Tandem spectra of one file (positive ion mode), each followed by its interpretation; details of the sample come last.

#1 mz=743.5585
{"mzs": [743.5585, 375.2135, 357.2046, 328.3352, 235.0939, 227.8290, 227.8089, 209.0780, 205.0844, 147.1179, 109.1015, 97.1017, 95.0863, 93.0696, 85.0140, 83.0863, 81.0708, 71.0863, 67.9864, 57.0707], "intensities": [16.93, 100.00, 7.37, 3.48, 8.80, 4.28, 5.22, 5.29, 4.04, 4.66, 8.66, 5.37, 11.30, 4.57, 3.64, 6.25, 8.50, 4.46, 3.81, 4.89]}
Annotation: Small ions: 109.1015 C8H13+, 97.1017 C7H13+, 95.0863 C7H11+, 83.0863 C6H11+. Retention time: 21.6 min.

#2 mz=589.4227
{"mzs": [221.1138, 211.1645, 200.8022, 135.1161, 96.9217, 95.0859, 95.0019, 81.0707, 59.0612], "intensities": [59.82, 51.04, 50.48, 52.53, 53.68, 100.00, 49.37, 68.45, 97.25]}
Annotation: Ion formula probably C32H62O7P+. This scan alone may not settle the call. Retention time: 21.6 min.

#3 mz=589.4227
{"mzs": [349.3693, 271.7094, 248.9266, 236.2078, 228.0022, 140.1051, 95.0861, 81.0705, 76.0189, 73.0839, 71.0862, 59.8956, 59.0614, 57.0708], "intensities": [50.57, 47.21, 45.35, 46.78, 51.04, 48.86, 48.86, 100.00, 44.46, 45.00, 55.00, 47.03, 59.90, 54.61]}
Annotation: Tentatively the lipid PA 29:0 (C32H63O8P, [M+H-H2O]+). Retention time: 21.7 min.

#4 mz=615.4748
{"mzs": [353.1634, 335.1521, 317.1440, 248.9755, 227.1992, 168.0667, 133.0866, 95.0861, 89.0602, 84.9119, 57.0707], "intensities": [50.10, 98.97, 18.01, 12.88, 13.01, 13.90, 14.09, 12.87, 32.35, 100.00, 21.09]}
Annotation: Small ions: 133.0866 C6H13O3+, 95.0861 C7H11+, 89.0602 C4H9O2+. Often a marker: 89.0602 (polyethylene glycol unit); isomers are possible. Retention time: 21.7 min.

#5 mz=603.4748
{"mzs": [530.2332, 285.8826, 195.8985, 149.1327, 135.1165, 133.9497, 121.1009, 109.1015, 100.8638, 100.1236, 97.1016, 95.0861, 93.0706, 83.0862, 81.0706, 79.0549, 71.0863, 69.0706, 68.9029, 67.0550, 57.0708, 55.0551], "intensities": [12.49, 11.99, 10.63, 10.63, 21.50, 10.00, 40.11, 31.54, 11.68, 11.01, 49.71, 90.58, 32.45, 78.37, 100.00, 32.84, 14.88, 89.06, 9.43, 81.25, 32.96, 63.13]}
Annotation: Small ions: 149.1327 C11H17+, 109.1015 C8H13+, 97.1016 C7H13+, 95.0861 C7H11+, 93.0706 C7H9+, 83.0862 C6H11+, 81.0706 C6H9+, 79.0549 C6H7+, 71.0863 C5H11+, 69.0706 C5H9+. Ranked ion formulas (unconfirmed): C34H68O6P+, score 0.48. Retention time: 21.9 min.

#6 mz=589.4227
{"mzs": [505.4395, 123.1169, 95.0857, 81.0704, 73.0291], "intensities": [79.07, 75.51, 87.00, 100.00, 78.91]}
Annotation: Tentatively the lipid PA 29:0 (C32H63O8P, [M+H-H2O]+). This scan alone may not settle the call. Estimated probability 0.68. Retention time: 22.0 min.
Fragment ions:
  505.4395 C29H62O4P+ (loss of C3O3)
  123.1169 C9H15+
  95.0857 C7H11+
  81.0704 C6H9+
  73.0291 C3H5O2+

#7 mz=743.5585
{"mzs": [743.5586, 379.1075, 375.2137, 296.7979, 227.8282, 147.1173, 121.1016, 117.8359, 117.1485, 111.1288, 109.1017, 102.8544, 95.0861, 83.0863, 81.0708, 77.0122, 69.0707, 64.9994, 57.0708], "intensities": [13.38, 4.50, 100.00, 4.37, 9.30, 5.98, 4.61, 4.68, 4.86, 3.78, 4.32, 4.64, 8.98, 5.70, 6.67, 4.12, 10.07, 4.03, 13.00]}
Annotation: Small ions: 147.1173 C11H15+, 95.0861 C7H11+, 83.0863 C6H11+. Retention time: 22.0 min.

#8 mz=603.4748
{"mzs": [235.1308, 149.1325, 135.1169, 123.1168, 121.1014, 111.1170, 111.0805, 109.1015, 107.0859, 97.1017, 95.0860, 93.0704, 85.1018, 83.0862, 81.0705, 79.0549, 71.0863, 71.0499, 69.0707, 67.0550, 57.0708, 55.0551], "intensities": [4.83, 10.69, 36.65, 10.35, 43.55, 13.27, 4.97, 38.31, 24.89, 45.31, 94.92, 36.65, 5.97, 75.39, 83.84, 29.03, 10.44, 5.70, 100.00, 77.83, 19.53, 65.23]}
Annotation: Small ions: 121.1014 C9H13+, 111.1170 C8H15+, 109.1015 C8H13+, 107.0859 C8H11+, 97.1017 C7H13+, 95.0860 C7H11+, 93.0704 C7H9+, 85.1018 C6H13+, 83.0862 C6H11+, 81.0705 C6H9+, 79.0549 C6H7+. Retention time: 22.1 min.

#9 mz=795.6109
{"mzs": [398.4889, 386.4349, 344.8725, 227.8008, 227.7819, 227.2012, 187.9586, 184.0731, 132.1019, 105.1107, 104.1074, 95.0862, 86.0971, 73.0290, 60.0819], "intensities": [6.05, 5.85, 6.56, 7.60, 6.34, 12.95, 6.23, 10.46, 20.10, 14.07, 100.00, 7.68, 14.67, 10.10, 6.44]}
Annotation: Small ions: 104.1074 C5H14NO+, 95.0862 C7H11+, 86.0971 C5H12N+, 73.0290 C3H5O2+. Often a marker: 104.1074 (choline); isomers are possible. Retention time: 22.1 min.

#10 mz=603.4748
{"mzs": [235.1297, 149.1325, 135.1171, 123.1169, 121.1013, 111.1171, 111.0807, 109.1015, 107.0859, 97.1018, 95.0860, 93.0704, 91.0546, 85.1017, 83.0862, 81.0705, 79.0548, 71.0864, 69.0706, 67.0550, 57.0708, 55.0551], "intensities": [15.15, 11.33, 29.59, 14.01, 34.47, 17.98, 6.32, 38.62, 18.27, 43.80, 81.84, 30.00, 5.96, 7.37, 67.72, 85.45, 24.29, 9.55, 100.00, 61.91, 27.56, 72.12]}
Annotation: Small ions: 135.1171 C10H15+, 123.1169 C9H15+, 121.1013 C9H13+, 111.1171 C8H15+, 111.0807 C7H11O+, 109.1015 C8H13+, 107.0859 C8H11+, 97.1018 C7H13+, 95.0860 C7H11+, 93.0704 C7H9+, 91.0546 C7H7+, 85.1017 C6H13+, 83.0862 C6H11+, 81.0705 C6H9+, 79.0548 C6H7+, 69.0706 C5H9+. Retention time: 22.1 min.

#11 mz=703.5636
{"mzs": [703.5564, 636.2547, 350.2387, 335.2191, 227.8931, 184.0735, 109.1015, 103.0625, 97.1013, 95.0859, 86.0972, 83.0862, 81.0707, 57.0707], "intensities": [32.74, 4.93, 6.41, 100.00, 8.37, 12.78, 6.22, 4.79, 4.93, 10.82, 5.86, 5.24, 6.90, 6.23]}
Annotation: Ion formula probably C45H76NaO4+. Retention time: 22.1 min.

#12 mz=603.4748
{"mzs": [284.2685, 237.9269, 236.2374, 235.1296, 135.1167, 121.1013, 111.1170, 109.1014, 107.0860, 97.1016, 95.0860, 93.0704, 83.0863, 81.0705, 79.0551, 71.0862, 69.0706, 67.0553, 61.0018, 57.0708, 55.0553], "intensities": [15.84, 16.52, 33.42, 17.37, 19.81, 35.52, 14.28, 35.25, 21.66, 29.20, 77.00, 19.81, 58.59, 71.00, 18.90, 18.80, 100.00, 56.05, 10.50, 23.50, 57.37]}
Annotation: Small ions: 121.1013 C9H13+, 111.1170 C8H15+, 109.1014 C8H13+, 107.0860 C8H11+, 97.1016 C7H13+, 95.0860 C7H11+, 93.0704 C7H9+, 83.0863 C6H11+, 81.0705 C6H9+, 71.0862 C5H11+, 69.0706 C5H9+. Retention time: 22.2 min.

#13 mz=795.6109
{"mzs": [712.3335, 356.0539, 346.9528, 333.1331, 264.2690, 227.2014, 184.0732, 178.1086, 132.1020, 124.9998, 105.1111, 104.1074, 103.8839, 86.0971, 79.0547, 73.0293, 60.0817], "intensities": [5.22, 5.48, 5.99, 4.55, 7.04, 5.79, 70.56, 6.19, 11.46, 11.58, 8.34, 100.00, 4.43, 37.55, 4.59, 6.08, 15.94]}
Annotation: Small ions: 132.1020 C6H14NO2+, 104.1074 C5H14NO+, 86.0971 C5H12N+. Often a marker: 104.1074 (choline); isomers are possible. Retention time: 22.3 min.

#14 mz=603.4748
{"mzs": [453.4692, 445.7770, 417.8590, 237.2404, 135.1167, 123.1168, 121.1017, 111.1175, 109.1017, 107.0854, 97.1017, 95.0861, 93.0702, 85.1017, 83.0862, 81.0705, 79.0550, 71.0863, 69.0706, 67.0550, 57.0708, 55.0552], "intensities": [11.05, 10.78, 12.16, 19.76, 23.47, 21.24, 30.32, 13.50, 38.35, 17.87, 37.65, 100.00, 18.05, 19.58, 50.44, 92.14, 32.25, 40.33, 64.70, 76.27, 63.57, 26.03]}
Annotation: Small ions: 121.1017 C9H13+, 111.1175 C8H15+, 109.1017 C8H13+, 97.1017 C7H13+, 95.0861 C7H11+, 93.0702 C7H9+, 85.1017 C6H13+, 83.0862 C6H11+, 81.0705 C6H9+, 79.0550 C6H7+, 69.0706 C5H9+. Retention time: 22.3 min.

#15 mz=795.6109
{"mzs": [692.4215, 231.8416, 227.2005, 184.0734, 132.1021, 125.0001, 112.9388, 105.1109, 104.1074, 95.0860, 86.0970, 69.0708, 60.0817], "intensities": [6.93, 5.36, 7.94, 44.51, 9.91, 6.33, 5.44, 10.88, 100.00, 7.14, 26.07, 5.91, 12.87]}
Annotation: Small ions: 132.1021 C6H14NO2+, 104.1074 C5H14NO+, 95.0860 C7H11+, 86.0970 C5H12N+. Often a marker: 104.1074 (choline); isomers are possible. Retention time: 22.3 min.

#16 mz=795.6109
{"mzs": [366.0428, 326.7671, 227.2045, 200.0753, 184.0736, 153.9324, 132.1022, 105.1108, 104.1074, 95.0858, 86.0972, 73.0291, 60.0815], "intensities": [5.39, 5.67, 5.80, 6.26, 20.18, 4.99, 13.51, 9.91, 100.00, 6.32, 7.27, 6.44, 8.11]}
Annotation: Small ions: 132.1022 C6H14NO2+, 104.1074 C5H14NO+, 95.0858 C7H11+, 86.0972 C5H12N+, 73.0291 C3H5O2+. Often a marker: 104.1074 (choline); isomers are possible. Retention time: 22.4 min.

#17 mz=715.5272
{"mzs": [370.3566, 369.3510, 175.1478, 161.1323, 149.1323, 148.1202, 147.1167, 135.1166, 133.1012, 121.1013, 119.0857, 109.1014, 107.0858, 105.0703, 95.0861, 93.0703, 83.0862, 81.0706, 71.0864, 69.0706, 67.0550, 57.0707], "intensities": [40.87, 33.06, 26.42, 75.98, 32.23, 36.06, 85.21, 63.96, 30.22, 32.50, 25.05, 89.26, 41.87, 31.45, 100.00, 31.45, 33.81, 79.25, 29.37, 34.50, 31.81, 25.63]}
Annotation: Small ions: 121.1013 C9H13+, 119.0857 C9H11+, 109.1014 C8H13+, 107.0858 C8H11+, 105.0703 C8H9+, 95.0861 C7H11+, 93.0703 C7H9+, 83.0862 C6H11+, 81.0706 C6H9+, 69.0706 C5H9+, 67.0550 C5H7+. Retention time: 22.4 min.

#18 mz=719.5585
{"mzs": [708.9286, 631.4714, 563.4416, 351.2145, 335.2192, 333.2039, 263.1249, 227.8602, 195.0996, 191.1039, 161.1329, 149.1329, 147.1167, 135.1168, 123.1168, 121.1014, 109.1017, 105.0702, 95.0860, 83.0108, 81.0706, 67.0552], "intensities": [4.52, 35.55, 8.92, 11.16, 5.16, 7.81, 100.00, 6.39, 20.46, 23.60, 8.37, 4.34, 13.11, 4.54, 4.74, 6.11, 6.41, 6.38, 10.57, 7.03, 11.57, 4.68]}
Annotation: Ion formula probably C45H76NaO5+. Retention time: 22.4 min.

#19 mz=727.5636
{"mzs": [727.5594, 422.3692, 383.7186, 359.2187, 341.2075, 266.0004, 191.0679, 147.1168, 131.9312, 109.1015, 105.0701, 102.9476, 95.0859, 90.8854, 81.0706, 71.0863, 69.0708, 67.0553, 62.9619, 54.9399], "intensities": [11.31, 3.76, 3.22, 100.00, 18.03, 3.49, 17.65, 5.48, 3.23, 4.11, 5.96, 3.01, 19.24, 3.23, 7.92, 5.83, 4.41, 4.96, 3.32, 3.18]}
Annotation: Small ions: 105.0701 C8H9+, 95.0859 C7H11+, 81.0706 C6H9+. Retention time: 22.4 min.

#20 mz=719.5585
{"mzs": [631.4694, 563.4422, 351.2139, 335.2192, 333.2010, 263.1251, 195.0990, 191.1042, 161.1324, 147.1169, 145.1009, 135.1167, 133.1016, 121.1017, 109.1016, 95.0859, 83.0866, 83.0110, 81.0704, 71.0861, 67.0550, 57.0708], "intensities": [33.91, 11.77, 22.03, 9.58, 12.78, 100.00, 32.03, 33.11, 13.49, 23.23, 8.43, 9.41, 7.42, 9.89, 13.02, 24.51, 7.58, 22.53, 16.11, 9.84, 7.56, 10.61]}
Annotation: Ion formula probably C45H76NaO5+. Estimated probability 0.55. Retention time: 22.5 min.
Fragment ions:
  195.0990 C9H16NaO3+
  191.1042 C10H16NaO2+
  161.1324 C12H17+
  147.1169 C11H15+
  145.1009 C11H13+
  135.1167 C10H15+
  133.1016 C10H13+
  121.1017 C9H13+
  109.1016 C8H13+
  95.0859 C7H11+
  83.0866 C6H11+
  83.0110 C2H4NaO2+
  81.0704 C6H9+
  71.0861 C5H11+
  67.0550 C5H7+
  57.0708 C4H9+

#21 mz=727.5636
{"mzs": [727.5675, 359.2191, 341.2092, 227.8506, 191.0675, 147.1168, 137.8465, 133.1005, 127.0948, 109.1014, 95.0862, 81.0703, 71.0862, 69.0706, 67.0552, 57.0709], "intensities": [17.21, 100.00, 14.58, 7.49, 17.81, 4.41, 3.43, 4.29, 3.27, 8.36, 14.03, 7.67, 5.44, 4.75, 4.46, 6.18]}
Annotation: Ion formula probably C47H76NaO4+. Retention time: 22.5 min.

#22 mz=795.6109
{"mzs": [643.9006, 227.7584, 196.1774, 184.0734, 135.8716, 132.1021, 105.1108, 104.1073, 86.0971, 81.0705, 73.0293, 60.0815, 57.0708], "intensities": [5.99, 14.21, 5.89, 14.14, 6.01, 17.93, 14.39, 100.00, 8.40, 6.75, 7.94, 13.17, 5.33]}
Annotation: Small ions: 132.1021 C6H14NO2+, 104.1073 C5H14NO+, 86.0971 C5H12N+, 81.0705 C6H9+. Often a marker: 104.1073 (choline); isomers are possible. Retention time: 22.5 min.

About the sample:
Sample origin: Homo sapiens
Acquired on: Q Exactive Plus
Study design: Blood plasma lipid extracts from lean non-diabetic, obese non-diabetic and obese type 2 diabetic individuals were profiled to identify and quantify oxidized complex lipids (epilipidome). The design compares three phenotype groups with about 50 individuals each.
This injection: extract: MTBE/methanol; material: blood plasma
Title: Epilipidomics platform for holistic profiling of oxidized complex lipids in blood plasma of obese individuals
